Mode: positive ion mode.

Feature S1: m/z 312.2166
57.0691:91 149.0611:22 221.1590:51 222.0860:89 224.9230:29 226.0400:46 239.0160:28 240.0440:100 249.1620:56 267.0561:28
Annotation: Best ion formula, uncertain: C17H30NO4+. Much of the strong signal is not assigned to this ion. tR 1968 s.

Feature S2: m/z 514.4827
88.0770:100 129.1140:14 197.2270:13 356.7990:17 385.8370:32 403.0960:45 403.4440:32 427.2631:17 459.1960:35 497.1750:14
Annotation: Best ion formula, uncertain: C31H64NO4+. Much of the strong signal is not assigned to this ion. tR 1967 s.

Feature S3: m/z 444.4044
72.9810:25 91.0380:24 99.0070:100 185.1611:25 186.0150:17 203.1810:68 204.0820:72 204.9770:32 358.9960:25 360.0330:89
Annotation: Best ion formula, uncertain: C26H54NO4+. Much of the strong signal is not assigned to this ion. tR 1963 s.

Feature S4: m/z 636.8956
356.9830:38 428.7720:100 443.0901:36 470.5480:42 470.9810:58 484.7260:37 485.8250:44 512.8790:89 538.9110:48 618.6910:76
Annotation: Likely inorganic or metal-containing ion. tR 1967 s.

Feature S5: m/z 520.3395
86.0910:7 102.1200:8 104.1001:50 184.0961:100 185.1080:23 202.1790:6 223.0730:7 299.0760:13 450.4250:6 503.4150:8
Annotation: Tentatively the lipid LPC 18:2 (C26H50NO7P, [M+H]+). A better scan would help confirm this. tR 1967 s.
Peaks:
  184.0961 = C9H14NO3+
  202.1790 = C11H24NO2+
  223.0730 = C8H16O5P+

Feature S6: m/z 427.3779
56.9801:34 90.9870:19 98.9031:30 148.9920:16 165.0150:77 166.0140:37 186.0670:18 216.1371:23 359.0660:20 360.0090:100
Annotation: Best ion formula, uncertain: C26H51O4+. Much of the strong signal is not assigned to this ion. tR 1965 s.

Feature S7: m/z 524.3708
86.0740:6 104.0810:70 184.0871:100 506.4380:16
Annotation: Best ion formula, uncertain: C26H55NO7P+. A better scan would help confirm this. tR 1964 s.
Peaks:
  184.0871 = C13H12O+•

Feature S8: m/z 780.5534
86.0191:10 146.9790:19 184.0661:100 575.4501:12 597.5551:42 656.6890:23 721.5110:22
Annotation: Ion formula C44H79NO8P+; adduct and structure open. A better scan would help confirm this. tR 1968 s.

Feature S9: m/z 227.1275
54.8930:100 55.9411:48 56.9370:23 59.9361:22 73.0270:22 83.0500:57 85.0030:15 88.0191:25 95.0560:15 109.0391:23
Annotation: Best ion formula, uncertain: C12H19O4+. A better scan would help confirm this. Much of the strong signal is not assigned to this ion. tR 1965 s.

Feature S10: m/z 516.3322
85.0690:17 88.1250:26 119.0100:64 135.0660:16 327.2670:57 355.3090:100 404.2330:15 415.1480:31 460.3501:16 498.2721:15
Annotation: Best ion formula, uncertain: C30H46NO6+. tR 1962 s.

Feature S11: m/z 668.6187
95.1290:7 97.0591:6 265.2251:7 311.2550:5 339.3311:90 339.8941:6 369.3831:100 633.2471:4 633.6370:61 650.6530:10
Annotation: Best ion formula, uncertain: C41H82NO5+. Much of the strong signal is not assigned to this ion. tR 1968 s.

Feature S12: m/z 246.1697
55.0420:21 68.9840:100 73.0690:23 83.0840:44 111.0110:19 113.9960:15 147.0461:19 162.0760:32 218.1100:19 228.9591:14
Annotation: Best ion formula, uncertain: C12H24NO4+. Much of the strong signal is not assigned to this ion. tR 1964 s.

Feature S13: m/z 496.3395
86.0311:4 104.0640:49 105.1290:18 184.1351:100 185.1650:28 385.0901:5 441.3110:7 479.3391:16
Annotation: Ion formula C24H51NO7P+; adduct and structure open. A better scan would help confirm this. Much of the strong signal is not assigned to this ion. tR 1962 s.

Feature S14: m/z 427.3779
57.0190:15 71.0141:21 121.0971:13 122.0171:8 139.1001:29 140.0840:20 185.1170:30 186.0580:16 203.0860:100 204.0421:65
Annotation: Likely formula C26H50O4 ([M+H]+, ion C26H51O4+). tR 1962 s.

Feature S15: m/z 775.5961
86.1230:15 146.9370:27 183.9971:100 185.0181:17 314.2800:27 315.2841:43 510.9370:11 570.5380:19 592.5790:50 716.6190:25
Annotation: Best ion formula, uncertain: C42H84N2O8P+. tR 1967 s.

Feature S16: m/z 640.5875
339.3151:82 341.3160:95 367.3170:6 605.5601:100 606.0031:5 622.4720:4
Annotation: Best ion formula, uncertain: C39H78NO5+. Much of the strong signal is not assigned to this ion. tR 1965 s.

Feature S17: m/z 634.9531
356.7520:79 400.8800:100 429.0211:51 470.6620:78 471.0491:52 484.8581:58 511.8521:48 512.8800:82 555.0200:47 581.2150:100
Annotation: Likely inorganic or metal-containing ion. tR 1962 s.

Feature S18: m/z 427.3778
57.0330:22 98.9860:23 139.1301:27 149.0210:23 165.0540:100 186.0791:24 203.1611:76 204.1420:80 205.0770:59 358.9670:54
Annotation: Best ion formula, uncertain: C26H51O4+. Much of the strong signal is not assigned to this ion. tR 1963 s.

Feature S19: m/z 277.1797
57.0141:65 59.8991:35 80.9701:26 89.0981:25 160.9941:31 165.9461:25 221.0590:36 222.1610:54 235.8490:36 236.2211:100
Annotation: Best ion formula, uncertain: C17H25O3+. Much of the strong signal is not assigned to this ion. tR 1962 s.

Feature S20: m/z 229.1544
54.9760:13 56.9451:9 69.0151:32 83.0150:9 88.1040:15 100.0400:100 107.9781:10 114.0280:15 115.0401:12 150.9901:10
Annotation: Best ion formula, uncertain: C11H21N2O3+. A better scan would help confirm this. tR 1963 s.

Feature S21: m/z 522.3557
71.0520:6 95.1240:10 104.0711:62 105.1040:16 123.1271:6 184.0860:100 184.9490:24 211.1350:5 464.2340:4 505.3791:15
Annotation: Ion formula C26H53NO7P+; adduct and structure open. A better scan would help confirm this. tR 1961 s.
Peaks:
  104.0711 = C4H10NO2+

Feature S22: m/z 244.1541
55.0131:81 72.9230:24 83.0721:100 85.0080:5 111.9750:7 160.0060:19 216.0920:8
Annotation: Best ion formula, uncertain: C12H22NO4+. Much of the strong signal is not assigned to this ion. tR 1964 s.

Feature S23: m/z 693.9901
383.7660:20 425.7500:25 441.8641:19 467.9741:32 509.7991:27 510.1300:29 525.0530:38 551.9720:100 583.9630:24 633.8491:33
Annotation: Likely inorganic or metal-containing ion. tR 1962 s.

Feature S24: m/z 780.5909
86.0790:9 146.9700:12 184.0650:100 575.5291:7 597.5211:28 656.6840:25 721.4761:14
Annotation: Likely the lipid PE 40:3 (C45H84NO8P, [M+H-H2O]+). tR 1965 s.
Peaks:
  597.5211 = C40H69O3+

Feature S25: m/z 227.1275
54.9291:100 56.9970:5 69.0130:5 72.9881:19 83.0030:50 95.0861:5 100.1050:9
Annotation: Best ion formula, uncertain: C12H19O4+. A better scan would help confirm this. Much of the strong signal is not assigned to this ion. tR 1963 s.

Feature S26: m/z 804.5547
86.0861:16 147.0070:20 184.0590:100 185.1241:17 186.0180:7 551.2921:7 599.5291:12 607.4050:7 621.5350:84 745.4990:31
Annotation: Tentatively the lipid PC 38:7 (C46H78NO8P, [M+H]+). A better scan would help confirm this. tR 1968 s.
Peaks:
  184.0590 = C8H10NO4+
  621.5350 = C39H74O3P+

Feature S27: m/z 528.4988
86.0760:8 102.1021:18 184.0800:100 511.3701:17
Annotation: Best ion formula, uncertain: C32H66NO4+. A better scan would help confirm this. Much of the strong signal is not assigned to this ion. tR 1962 s.

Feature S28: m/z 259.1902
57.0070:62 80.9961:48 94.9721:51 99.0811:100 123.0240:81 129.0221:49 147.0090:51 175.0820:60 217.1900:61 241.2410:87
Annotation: Best ion formula, uncertain: C14H27O4+. Much of the strong signal is not assigned to this ion. tR 1961 s.

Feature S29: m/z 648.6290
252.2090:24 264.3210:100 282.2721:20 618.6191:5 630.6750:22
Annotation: Ion formula C42H82NO3+; adduct and structure open. A better scan would help confirm this. Much of the strong signal is not assigned to this ion. tR 1968 s.

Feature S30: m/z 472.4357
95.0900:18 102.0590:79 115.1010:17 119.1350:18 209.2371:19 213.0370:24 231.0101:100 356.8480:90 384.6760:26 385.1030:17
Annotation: Best ion formula, uncertain: C28H58NO4+. Much of the strong signal is not assigned to this ion. tR 1967 s.

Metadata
Species: Homo sapiens
Mass spectrometer: Orbitrap Eclipse
Material: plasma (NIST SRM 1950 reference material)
Method: MS/MS in quadrupole linear ion trap
Study: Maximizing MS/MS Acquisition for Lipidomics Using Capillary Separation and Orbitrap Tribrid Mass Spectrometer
